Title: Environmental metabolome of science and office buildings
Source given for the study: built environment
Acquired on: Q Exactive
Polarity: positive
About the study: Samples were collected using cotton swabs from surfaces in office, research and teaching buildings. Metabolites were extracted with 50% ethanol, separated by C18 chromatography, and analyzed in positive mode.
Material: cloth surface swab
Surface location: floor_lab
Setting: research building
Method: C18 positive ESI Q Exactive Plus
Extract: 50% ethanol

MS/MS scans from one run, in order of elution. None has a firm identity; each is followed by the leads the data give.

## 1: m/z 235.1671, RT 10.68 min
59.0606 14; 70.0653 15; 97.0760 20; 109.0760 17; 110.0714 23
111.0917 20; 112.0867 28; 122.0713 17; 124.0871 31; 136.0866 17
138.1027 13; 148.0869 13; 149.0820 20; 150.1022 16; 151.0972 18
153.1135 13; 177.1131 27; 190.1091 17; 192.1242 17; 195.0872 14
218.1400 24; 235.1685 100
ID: Mass differences fit NH3 to 218.1400, C2H7N to 190.1091. By mass alone: 153.1135 C7H13N4+, 150.1022 C8H12N3+, 149.0820 C7H9N4+, 148.0869 C8H10N3+, 138.1027 C7H12N3+, 136.0866 C7H10N3+, 124.0871 C6H10N3+, 122.0713 C6H8N3+, 112.0867 C5H10N3+, 110.0714 C5H8N3+, 70.0653 C4H8N+, 59.0606 C2H7N2+. Commonly read as 110.0714 (histidine immonium), 70.0653 (proline immonium), though other structures fit. Tentative formulas, best first: C11H19N6+ (score 0.49, explains 96%).

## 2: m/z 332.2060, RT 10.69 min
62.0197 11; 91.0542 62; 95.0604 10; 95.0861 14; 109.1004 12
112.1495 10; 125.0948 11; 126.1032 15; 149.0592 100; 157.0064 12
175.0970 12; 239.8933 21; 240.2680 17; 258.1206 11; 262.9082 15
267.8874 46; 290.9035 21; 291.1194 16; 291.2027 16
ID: Best ion formula, uncertain: C16H30NO6+. The call may need more than this one scan.
Peaks: 91.0542 = C7H7+; 95.0861 = C7H11+; 109.1004 = C8H13+; 149.0592 = C9H9O2+; 175.0970 = C8H15O4+

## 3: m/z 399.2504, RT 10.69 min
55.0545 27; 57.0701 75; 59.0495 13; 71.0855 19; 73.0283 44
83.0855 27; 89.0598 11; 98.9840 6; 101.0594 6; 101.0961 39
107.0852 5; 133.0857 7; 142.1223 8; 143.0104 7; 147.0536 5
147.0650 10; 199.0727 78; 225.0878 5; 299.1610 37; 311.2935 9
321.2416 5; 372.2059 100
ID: Best structure, with high confidence: Tri(butoxyethyl)phosphate, CCCCOCCOP(=O)(OCCOCCCC)OCCOCCCC (C18H39O7P, [M+H]+). Class: Organic phosphoric acids and derivatives.
Peaks: 55.0545 = C4H7+; 57.0701 = C4H9+ (piece *CCCC); 59.0495 = C3H7O+; 71.0855 = C5H11+; 73.0283 = C3H5O2+; 83.0855 = C6H11+; 89.0598 = C4H9O2+; 98.9840 = H4O4P+; 101.0594 = C5H9O2+; 101.0961 = C6H13O+ (piece *CCOCCCC); 107.0852 = C8H11+; 133.0857 = C6H13O3+; 143.0104 = C2H8O5P+; 147.0650 = C6H11O4+; 199.0727 = C6H16O5P+; 225.0878 = C8H18O5P+; 299.1610 = C12H28O6P+ (piece *OP(=O)(OCCOCCCC)OCCOCCCC)
Structure candidates for C18H39O7P [M+H]+, most likely first: Tri(butoxyethyl)phosphate, CCCCOCCOP(=O)(OCCOCCCC)OCCOCCCC, p=0.94; other, p=0.06

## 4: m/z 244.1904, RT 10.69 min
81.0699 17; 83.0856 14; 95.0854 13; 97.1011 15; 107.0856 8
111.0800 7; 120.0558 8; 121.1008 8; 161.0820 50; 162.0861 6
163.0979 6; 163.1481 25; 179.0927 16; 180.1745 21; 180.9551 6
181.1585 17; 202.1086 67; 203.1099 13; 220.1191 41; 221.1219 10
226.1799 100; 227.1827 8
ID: Likely formula C13H25NO3 ([M+H]+, ion C13H26NO3+).
Peaks: 81.0699 = C6H9+; 83.0856 = C6H11+; 95.0854 = C7H11+; 97.1011 = C7H13+; 107.0856 = C8H11+; 111.0800 = C7H11O+; 121.1008 = C9H13+; 163.1481 = C12H19+ (loss of CH7NO3); 180.1745 = C12H22N+ (loss of CH2O2 + H2O); 181.1585 = C12H21O+ (loss of CH5NO2); 226.1799 = C13H24NO2+ (loss of H2O)
Structure candidates for C13H25NO3 [M+H]+, most likely first: 13-amino-13-oxotridecanoic acid, NC(=O)CCCCCCCCCCCC(=O)O (in silico), p=0.13; 12-formamidododecanoic acid, O=CNCCCCCCCCCCCC(=O)O, p=0.03; other, p=0.84

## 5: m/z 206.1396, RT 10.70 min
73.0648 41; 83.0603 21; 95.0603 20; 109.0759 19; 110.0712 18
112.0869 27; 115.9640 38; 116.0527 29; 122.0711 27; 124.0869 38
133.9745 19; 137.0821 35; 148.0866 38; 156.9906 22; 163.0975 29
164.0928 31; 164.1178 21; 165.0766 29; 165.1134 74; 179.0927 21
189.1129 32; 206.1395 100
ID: Best ion formula, uncertain: C10H16N5+. This scan alone may not settle the call.
Peaks: 83.0603 = C4H7N2+; 95.0603 = C5H7N2+; 109.0759 = C6H9N2+ (loss of C4H7N3); 110.0712 = C5H8N3+ (loss of C5H8N2); 112.0869 = C5H10N3+ (loss of C5H6N2); 122.0711 = C6H8N3+ (loss of C4H8N2); 124.0869 = C6H10N3+ (loss of C4H6N2); 137.0821 = C6H9N4+ (loss of C4H7N); 148.0866 = C8H10N3+ (loss of C2H6N2); 163.0975 = C8H11N4+ (loss of C2H5N); 164.0928 = C7H10N5+ (loss of C3H6); 164.1178 = C9H14N3+ (loss of CH2N2); 165.1134 = C8H13N4+ (loss of C2H3N); 189.1129 = C10H13N4+ (loss of NH3); 206.1395 = C10H16N5+ precursor

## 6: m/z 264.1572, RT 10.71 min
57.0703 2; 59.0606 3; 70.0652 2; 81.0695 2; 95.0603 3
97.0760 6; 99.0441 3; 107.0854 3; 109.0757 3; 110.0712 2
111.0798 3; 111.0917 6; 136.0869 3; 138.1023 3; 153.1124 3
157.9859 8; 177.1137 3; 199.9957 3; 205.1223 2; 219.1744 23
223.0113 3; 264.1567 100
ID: By mass alone: 111.0917 C6H11N2+, 107.0854 C8H11+, 99.0441 C5H7O2+, 97.0760 C5H9N2+, 81.0695 C6H9+, 70.0652 C4H8N+, 59.0606 C2H7N2+, 57.0703 C4H9+.

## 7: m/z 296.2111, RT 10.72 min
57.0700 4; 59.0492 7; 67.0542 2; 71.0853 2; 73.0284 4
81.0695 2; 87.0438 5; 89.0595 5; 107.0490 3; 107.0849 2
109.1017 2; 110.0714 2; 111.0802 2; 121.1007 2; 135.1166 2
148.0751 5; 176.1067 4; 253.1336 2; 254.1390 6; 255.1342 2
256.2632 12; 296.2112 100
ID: By mass alone: 135.1166 C10H15+, 121.1007 C9H13+, 110.0714 C5H8N3+, 109.1017 C8H13+, 107.0849 C8H11+, 89.0595 C4H9O2+, 87.0438 C4H7O2+, 81.0695 C6H9+, 73.0284 C3H5O2+, 71.0853 C5H11+, 67.0542 C5H7+, 59.0492 C3H7O+, 57.0700 C4H9+. Commonly read as 110.0714 (histidine immonium), 89.0595 (polyethylene glycol unit), though other structures fit.

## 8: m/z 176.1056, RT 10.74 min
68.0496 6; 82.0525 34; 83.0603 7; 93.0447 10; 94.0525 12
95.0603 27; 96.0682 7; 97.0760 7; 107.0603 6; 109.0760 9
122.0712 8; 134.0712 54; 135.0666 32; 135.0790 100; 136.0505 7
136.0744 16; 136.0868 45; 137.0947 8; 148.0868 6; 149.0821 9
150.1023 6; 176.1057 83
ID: By mass alone: 149.0821 C7H9N4+, 148.0868 C8H10N3+, 136.0868 C7H10N3+, 135.0666 C6H7N4+, 134.0712 C7H8N3+, 122.0712 C6H8N3+, 109.0760 C6H9N2+, 107.0603 C6H7N2+, 68.0496 C4H6N+.

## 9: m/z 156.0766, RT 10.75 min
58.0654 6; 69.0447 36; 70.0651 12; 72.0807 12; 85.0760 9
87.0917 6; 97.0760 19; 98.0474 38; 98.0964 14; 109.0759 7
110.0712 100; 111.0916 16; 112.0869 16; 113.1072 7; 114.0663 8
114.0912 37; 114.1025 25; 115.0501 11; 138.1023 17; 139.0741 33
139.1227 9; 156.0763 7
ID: Tentatively histidine, NC(Cc1c[nH]cn1)C(=O)O (C6H9N3O2, [M+H]+).
Peaks: 58.0654 = C3H8N+ (loss of C3H2N2O2); 69.0447 = C3H5N2+ (loss of C3H5NO2); 70.0651 = C4H8N+ (loss of C2H2N2O2); 72.0807 = C4H10N+ (loss of C2N2O2); 85.0760 = C4H9N2+ (loss of C2HNO2); 97.0760 = C5H9N2+ (loss of CHNO2); 110.0712 = C5H8N3+ (loss of CH2O2); 112.0869 = C5H10N3+ (loss of CO2); 114.0663 = C4H8N3O+ (loss of C2H2O); 115.0501 = C4H7N2O2+ (loss of C2H3N); 139.0741 = C6H9N3O+•; 156.0763 = C6H10N3O2+ precursor
Structure candidates for C6H9N3O2 [M+H]+, most likely first: histidine, NC(Cc1c[nH]cn1)C(=O)O, p=0.57; other, p=0.43

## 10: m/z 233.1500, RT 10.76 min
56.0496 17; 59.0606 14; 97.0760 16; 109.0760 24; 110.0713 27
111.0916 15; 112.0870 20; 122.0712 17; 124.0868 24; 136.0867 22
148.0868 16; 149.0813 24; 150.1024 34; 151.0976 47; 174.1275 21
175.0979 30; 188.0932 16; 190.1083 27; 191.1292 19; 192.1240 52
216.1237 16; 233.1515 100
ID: Best ion formula, uncertain: C11H17N6+. This ion alone may not settle the call.
Peaks: 56.0496 = C3H6N+; 59.0606 = C2H7N2+; 97.0760 = C5H9N2+; 109.0760 = C6H9N2+; 110.0713 = C5H8N3+; 111.0916 = C6H11N2+; 112.0870 = C5H10N3+; 122.0712 = C6H8N3+; 124.0868 = C6H10N3+; 136.0867 = C7H10N3+ (loss of C4H7N3); 148.0868 = C8H10N3+ (loss of C3H7N3); 149.0813 = C7H9N4+ (loss of C4H8N2); 150.1024 = C8H12N3+ (loss of C3H5N3); 151.0976 = C7H11N4+ (loss of C4H6N2); 175.0979 = C9H11N4+ (loss of C2H6N2); 188.0932 = C9H10N5+ (loss of C2H7N); 190.1083 = C9H12N5+ (loss of C2H5N); 191.1292 = C10H15N4+ (loss of CH2N2); 192.1240 = C9H14N5+ (loss of C2H3N); 216.1237 = C11H14N5+ (loss of NH3); 233.1515 = C11H17N6+ precursor

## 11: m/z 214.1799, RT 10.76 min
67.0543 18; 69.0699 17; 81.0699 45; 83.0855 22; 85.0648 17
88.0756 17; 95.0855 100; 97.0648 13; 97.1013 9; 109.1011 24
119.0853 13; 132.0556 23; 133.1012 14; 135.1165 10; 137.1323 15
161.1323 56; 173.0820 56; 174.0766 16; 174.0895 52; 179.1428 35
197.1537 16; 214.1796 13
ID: Likely formula C12H20O2 ([M+NH4]+, ion C12H24NO2+).
Peaks: 67.0543 = C5H7+; 69.0699 = C5H9+; 81.0699 = C6H9+; 83.0855 = C6H11+; 85.0648 = C5H9O+; 95.0855 = C7H11+; 97.0648 = C6H9O+; 97.1013 = C7H13+; 109.1011 = C8H13+; 119.0853 = C9H11+ (loss of C3H13NO2); 133.1012 = C10H13+ (loss of C2H11NO2); 135.1165 = C10H15+ (loss of C2H9NO2); 137.1323 = C10H17+ (loss of C2H7NO2); 161.1323 = C12H17+ (loss of 2 H2O + NH3); 179.1428 = C12H19O+ (loss of H2O + NH3); 197.1537 = C12H21O2+ (loss of NH3); 214.1796 = C12H24NO2+ precursor

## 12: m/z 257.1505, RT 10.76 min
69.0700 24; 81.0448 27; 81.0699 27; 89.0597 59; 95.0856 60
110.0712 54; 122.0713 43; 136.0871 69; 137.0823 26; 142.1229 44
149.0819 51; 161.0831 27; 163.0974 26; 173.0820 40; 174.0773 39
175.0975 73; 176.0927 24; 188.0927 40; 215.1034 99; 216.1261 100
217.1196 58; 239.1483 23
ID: Ion formula C13H17N6+; adduct and structure open. This ion alone may not settle the call.
Peaks: 69.0700 = C5H9+; 81.0448 = C4H5N2+; 81.0699 = C6H9+; 95.0856 = C7H11+; 110.0712 = C5H8N3+; 122.0713 = C6H8N3+; 136.0871 = C7H10N3+; 137.0823 = C6H9N4+; 149.0819 = C7H9N4+; 163.0974 = C8H11N4+ (loss of C5H6N2); 173.0820 = C9H9N4+ (loss of C4H8N2); 174.0773 = C8H8N5+ (loss of C5H9N); 175.0975 = C9H11N4+ (loss of C4H6N2); 176.0927 = C8H10N5+ (loss of C5H7N); 188.0927 = C9H10N5+ (loss of C4H7N); 215.1034 = C10H11N6+ (loss of C3H6); 217.1196 = C10H13N6+ (loss of C3H4)

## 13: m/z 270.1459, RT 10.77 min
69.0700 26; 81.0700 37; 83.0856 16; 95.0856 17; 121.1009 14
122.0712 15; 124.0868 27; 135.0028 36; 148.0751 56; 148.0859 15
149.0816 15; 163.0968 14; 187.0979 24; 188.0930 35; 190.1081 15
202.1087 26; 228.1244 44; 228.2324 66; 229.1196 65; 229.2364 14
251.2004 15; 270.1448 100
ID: By mass alone: 124.0868 C6H10N3+, 122.0712 C6H8N3+, 121.1009 C9H13+, 95.0856 C7H11+, 83.0856 C6H11+, 81.0700 C6H9+, 69.0700 C5H9+.

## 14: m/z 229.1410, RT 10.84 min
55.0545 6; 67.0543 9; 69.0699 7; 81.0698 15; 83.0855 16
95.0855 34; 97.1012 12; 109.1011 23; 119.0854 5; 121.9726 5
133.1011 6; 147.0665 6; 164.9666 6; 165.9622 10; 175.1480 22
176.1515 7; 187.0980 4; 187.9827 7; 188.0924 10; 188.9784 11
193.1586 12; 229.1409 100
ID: Not annotated.

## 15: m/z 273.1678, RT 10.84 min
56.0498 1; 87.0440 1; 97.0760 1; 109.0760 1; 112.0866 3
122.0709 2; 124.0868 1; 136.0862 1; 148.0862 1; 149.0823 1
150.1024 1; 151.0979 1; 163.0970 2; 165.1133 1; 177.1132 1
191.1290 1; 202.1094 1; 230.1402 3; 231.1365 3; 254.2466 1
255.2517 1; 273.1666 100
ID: By mass alone: 165.1133 C8H13N4+, 151.0979 C7H11N4+, 150.1024 C8H12N3+, 149.0823 C7H9N4+, 148.0862 C8H10N3+, 124.0868 C6H10N3+, 122.0709 C6H8N3+, 112.0866 C5H10N3+, 109.0760 C6H9N2+, 97.0760 C5H9N2+, 87.0440 C4H7O2+, 56.0498 C3H6N+.
